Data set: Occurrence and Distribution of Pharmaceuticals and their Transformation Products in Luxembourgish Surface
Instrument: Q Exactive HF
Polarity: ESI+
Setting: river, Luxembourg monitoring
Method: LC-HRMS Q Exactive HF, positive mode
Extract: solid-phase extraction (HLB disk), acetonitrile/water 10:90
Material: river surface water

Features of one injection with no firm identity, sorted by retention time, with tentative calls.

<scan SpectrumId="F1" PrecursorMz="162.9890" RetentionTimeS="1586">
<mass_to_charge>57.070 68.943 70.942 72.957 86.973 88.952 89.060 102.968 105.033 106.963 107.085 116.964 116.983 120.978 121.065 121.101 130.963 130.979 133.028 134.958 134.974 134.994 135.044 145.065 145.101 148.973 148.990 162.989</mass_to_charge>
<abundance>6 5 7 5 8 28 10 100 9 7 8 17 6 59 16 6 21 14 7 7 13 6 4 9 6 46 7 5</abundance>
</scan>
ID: Losses from the precursor: CH4O to 130.963, C2H2O to 120.978, C2H4O2 to 102.968. Formula: undetermined. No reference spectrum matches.

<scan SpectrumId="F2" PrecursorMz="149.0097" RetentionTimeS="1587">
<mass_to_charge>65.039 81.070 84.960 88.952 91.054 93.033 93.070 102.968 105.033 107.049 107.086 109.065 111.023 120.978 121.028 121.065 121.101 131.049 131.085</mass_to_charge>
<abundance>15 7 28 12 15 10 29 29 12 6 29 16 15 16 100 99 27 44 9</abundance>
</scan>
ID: Losses from the precursor: C2H4 to 120.978, C2H6O to 102.968. Formula: undetermined. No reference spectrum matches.

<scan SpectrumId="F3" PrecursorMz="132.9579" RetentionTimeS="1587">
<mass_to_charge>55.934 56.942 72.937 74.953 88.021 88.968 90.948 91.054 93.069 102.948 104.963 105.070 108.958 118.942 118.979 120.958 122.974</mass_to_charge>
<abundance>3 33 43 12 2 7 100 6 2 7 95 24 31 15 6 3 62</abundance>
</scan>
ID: Likely inorganic or metal-containing ion.
